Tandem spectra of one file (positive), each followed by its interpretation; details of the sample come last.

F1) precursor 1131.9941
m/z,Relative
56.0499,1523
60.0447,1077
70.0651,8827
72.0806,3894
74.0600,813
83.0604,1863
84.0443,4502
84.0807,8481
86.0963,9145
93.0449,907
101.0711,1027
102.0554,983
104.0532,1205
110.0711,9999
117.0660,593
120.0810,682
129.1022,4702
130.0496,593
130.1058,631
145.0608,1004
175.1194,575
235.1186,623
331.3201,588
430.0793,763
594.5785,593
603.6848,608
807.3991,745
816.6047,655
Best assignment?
Low-mass fragments fit 110.0711 C5H8N3+, 86.0963 C5H12N+, 84.0807 C5H10N+, 84.0443 C4H6NO+, 70.0651 C4H8N+. Often a marker: 110.0711 (histidine immonium), 86.0963 (leucine or isoleucine immonium), 84.0807 (lysine or pipecolate immonium); isomers are possible. Elutes at 251 s.

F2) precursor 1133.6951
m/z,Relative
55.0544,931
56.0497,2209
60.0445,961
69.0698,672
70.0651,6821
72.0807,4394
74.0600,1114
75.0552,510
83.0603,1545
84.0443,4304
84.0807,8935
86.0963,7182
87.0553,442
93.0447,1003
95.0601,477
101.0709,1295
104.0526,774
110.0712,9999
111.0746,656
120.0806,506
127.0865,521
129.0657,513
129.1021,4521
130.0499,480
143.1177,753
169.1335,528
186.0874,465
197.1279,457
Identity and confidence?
Low-mass fragments fit 110.0712 C5H8N3+, 86.0963 C5H12N+, 84.0807 C5H10N+, 72.0807 C4H10N+, 70.0651 C4H8N+. Often a marker: 110.0712 (histidine immonium), 86.0963 (leucine or isoleucine immonium), 84.0807 (lysine or pipecolate immonium); isomers are possible. Elutes at 251 s.

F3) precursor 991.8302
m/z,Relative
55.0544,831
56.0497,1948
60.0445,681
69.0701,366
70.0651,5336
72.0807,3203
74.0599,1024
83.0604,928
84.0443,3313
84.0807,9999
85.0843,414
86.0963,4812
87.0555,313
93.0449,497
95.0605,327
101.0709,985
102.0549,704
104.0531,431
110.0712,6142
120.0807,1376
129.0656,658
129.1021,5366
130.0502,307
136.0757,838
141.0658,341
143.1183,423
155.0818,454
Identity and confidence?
Low-mass fragments fit 110.0712 C5H8N3+, 86.0963 C5H12N+, 84.0807 C5H10N+, 84.0443 C4H6NO+, 70.0651 C4H8N+. Often a marker: 110.0712 (histidine immonium), 86.0963 (leucine or isoleucine immonium), 84.0807 (lysine or pipecolate immonium); isomers are possible. Elutes at 269 s.

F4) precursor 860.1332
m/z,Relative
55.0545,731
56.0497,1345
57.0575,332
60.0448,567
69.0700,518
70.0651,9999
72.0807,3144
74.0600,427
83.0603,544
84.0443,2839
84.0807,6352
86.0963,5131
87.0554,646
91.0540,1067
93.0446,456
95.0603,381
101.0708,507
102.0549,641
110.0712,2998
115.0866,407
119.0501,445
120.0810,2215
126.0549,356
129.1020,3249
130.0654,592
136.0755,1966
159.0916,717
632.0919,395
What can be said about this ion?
Low-mass fragments fit 110.0712 C5H8N3+, 86.0963 C5H12N+, 84.0807 C5H10N+, 72.0807 C4H10N+, 70.0651 C4H8N+. Often a marker: 110.0712 (histidine immonium), 86.0963 (leucine or isoleucine immonium), 84.0807 (lysine or pipecolate immonium); isomers are possible. Elutes at 288 s.

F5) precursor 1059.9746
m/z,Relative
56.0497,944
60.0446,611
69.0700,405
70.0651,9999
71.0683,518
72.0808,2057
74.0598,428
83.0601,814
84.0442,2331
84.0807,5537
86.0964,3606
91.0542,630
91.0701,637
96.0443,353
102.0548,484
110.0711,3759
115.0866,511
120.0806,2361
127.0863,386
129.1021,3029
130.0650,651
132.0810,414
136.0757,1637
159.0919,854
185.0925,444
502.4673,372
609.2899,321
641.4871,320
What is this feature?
Low-mass fragments fit 110.0711 C5H8N3+, 86.0964 C5H12N+, 84.0807 C5H10N+, 84.0442 C4H6NO+, 70.0651 C4H8N+. Often a marker: 110.0711 (histidine immonium), 86.0964 (leucine or isoleucine immonium), 84.0807 (lysine or pipecolate immonium); isomers are possible. Elutes at 288 s.

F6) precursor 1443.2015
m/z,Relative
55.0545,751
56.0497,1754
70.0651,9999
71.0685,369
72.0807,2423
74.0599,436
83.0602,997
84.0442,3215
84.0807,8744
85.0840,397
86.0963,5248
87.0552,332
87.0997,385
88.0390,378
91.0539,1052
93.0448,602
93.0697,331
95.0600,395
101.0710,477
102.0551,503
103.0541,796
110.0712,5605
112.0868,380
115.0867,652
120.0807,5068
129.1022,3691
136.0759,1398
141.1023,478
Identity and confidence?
Low-mass fragments fit 110.0712 C5H8N3+, 86.0963 C5H12N+, 84.0807 C5H10N+, 84.0442 C4H6NO+, 70.0651 C4H8N+. Often a marker: 110.0712 (histidine immonium), 86.0963 (leucine or isoleucine immonium), 84.0807 (lysine or pipecolate immonium); isomers are possible. Elutes at 289 s.

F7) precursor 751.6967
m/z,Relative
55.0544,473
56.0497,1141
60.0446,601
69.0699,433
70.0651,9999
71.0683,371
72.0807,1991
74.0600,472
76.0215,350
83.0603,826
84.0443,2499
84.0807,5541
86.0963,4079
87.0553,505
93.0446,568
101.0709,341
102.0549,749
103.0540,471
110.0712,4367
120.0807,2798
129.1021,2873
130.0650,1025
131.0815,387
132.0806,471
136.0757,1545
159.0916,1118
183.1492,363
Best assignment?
Low-mass fragments fit 110.0712 C5H8N3+, 86.0963 C5H12N+, 84.0807 C5H10N+, 84.0443 C4H6NO+, 70.0651 C4H8N+. Often a marker: 110.0712 (histidine immonium), 86.0963 (leucine or isoleucine immonium), 84.0807 (lysine or pipecolate immonium); isomers are possible. Elutes at 290 s.

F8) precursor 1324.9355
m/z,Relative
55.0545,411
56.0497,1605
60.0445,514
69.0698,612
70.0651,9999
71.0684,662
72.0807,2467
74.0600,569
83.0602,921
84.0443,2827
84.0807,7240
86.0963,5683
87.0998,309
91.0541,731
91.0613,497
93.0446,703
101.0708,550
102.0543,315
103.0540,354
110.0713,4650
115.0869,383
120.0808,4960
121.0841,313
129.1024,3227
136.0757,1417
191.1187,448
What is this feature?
Low-mass fragments fit 110.0713 C5H8N3+, 86.0963 C5H12N+, 84.0807 C5H10N+, 84.0443 C4H6NO+, 70.0651 C4H8N+. Often a marker: 110.0713 (histidine immonium), 86.0963 (leucine or isoleucine immonium), 84.0807 (lysine or pipecolate immonium); isomers are possible. Elutes at 295 s.

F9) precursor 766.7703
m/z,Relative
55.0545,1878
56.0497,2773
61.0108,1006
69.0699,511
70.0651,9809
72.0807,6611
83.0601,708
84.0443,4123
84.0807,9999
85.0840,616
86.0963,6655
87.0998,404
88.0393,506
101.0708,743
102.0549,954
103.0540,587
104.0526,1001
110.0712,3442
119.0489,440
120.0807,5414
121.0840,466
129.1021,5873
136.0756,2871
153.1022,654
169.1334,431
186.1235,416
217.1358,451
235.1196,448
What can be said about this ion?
Low-mass fragments fit 86.0963 C5H12N+, 84.0807 C5H10N+, 84.0443 C4H6NO+, 72.0807 C4H10N+, 70.0651 C4H8N+. Often a marker: 86.0963 (leucine or isoleucine immonium), 84.0807 (lysine or pipecolate immonium), 84.0443 (glutamate or glutamine fragment); isomers are possible. Elutes at 297 s.

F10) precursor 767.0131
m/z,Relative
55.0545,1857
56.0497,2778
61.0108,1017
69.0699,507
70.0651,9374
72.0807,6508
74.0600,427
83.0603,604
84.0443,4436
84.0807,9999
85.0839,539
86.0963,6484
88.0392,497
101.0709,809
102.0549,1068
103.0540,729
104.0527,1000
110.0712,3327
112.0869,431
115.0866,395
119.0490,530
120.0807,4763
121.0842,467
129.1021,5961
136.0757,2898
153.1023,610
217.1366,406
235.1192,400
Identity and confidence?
Low-mass fragments fit 86.0963 C5H12N+, 84.0807 C5H10N+, 84.0443 C4H6NO+, 72.0807 C4H10N+, 70.0651 C4H8N+. Often a marker: 86.0963 (leucine or isoleucine immonium), 84.0807 (lysine or pipecolate immonium), 84.0443 (glutamate or glutamine fragment); isomers are possible. Elutes at 298 s.

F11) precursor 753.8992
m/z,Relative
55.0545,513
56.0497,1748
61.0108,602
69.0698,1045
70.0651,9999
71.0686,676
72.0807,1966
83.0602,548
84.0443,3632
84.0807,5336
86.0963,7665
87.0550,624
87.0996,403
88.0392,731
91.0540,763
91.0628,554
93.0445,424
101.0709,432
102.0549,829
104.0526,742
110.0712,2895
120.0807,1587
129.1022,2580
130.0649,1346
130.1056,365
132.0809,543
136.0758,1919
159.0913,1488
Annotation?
Low-mass fragments fit 110.0712 C5H8N3+, 86.0963 C5H12N+, 84.0807 C5H10N+, 84.0443 C4H6NO+, 70.0651 C4H8N+. Often a marker: 110.0712 (histidine immonium), 86.0963 (leucine or isoleucine immonium), 84.0807 (lysine or pipecolate immonium); isomers are possible. Elutes at 302 s.

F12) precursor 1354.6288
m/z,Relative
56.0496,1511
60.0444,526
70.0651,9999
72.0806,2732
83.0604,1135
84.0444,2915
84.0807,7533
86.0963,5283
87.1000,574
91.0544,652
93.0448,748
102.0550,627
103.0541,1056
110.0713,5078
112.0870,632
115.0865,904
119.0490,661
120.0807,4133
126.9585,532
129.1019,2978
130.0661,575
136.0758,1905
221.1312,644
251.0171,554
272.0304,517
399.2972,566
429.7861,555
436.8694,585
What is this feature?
Low-mass fragments fit 110.0713 C5H8N3+, 86.0963 C5H12N+, 84.0807 C5H10N+, 84.0444 C4H6NO+, 70.0651 C4H8N+. Often a marker: 110.0713 (histidine immonium), 86.0963 (leucine or isoleucine immonium), 84.0807 (lysine or pipecolate immonium); isomers are possible. Elutes at 304 s.

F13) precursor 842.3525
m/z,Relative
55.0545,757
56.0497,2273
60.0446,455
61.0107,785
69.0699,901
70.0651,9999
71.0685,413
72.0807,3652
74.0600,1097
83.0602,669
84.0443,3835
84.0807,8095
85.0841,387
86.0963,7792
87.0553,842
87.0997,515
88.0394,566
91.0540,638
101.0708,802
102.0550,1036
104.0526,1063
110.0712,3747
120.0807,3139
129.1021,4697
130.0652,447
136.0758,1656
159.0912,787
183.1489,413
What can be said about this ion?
Low-mass fragments fit 110.0712 C5H8N3+, 86.0963 C5H12N+, 84.0807 C5H10N+, 84.0443 C4H6NO+, 70.0651 C4H8N+. Often a marker: 110.0712 (histidine immonium), 86.0963 (leucine or isoleucine immonium), 84.0807 (lysine or pipecolate immonium); isomers are possible. Elutes at 306 s.

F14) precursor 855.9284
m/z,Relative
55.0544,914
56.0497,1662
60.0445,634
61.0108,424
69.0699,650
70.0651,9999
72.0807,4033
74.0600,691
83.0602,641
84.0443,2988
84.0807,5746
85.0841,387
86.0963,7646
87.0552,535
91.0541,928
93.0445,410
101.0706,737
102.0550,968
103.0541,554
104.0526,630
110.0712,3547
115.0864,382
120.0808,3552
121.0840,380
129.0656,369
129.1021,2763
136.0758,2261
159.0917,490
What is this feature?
Low-mass fragments fit 110.0712 C5H8N3+, 86.0963 C5H12N+, 84.0807 C5H10N+, 72.0807 C4H10N+, 70.0651 C4H8N+. Often a marker: 110.0712 (histidine immonium), 86.0963 (leucine or isoleucine immonium), 84.0807 (lysine or pipecolate immonium); isomers are possible. Elutes at 308 s.

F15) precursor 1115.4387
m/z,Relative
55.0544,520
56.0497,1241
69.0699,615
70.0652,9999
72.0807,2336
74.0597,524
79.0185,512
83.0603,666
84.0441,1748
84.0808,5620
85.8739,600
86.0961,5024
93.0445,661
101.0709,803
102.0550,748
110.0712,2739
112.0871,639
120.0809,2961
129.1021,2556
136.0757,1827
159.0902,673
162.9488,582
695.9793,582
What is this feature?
Low-mass fragments fit 110.0712 C5H8N3+, 86.0961 C5H12N+, 84.0808 C5H10N+, 72.0807 C4H10N+, 70.0652 C4H8N+. Often a marker: 110.0712 (histidine immonium), 86.0961 (leucine or isoleucine immonium), 84.0808 (lysine or pipecolate immonium); isomers are possible. Elutes at 308 s.

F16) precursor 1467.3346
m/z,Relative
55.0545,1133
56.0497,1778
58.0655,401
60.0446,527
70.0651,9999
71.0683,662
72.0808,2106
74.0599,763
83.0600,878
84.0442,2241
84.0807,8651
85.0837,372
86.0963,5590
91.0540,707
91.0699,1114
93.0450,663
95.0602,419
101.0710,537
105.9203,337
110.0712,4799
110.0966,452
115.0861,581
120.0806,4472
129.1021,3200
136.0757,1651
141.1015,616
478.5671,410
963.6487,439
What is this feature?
Low-mass fragments fit 110.0712 C5H8N3+, 86.0963 C5H12N+, 84.0807 C5H10N+, 84.0442 C4H6NO+, 70.0651 C4H8N+. Often a marker: 110.0712 (histidine immonium), 86.0963 (leucine or isoleucine immonium), 84.0807 (lysine or pipecolate immonium); isomers are possible. Elutes at 308 s.

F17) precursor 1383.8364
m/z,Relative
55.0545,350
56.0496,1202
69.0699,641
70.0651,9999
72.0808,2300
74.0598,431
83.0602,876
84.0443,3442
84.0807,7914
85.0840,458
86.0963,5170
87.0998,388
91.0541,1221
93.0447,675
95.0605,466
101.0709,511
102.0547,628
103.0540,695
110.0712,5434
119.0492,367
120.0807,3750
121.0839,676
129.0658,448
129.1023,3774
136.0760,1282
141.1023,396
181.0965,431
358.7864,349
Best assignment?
Low-mass fragments fit 110.0712 C5H8N3+, 86.0963 C5H12N+, 84.0807 C5H10N+, 84.0443 C4H6NO+, 70.0651 C4H8N+. Often a marker: 110.0712 (histidine immonium), 86.0963 (leucine or isoleucine immonium), 84.0807 (lysine or pipecolate immonium); isomers are possible. Elutes at 309 s.

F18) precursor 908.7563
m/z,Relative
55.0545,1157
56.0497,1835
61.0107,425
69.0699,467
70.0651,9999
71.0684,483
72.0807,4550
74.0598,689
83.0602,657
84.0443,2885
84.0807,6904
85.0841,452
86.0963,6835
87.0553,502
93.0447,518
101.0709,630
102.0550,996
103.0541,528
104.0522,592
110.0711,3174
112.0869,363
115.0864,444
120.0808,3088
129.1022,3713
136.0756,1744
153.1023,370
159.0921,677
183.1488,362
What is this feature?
Low-mass fragments fit 110.0711 C5H8N3+, 86.0963 C5H12N+, 84.0807 C5H10N+, 72.0807 C4H10N+, 70.0651 C4H8N+. Often a marker: 110.0711 (histidine immonium), 86.0963 (leucine or isoleucine immonium), 84.0807 (lysine or pipecolate immonium); isomers are possible. Elutes at 309 s.

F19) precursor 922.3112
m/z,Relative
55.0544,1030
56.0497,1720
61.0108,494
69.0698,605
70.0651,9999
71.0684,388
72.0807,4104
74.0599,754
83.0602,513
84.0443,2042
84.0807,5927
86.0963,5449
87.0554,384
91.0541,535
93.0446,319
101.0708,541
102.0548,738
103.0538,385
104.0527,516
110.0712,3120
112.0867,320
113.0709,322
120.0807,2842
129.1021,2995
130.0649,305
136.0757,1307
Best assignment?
Low-mass fragments fit 110.0712 C5H8N3+, 86.0963 C5H12N+, 84.0807 C5H10N+, 72.0807 C4H10N+, 70.0651 C4H8N+. Often a marker: 110.0712 (histidine immonium), 86.0963 (leucine or isoleucine immonium), 84.0807 (lysine or pipecolate immonium); isomers are possible. Elutes at 310 s.

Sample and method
Organism or sample type: Mus musculus
Acquired on: Q Exactive
This injection: material: liver; extract: 70% methanol
Data set: BAAT knockout mouse metabolome
Keywords: Mouse, bile acid, BAAT
Repository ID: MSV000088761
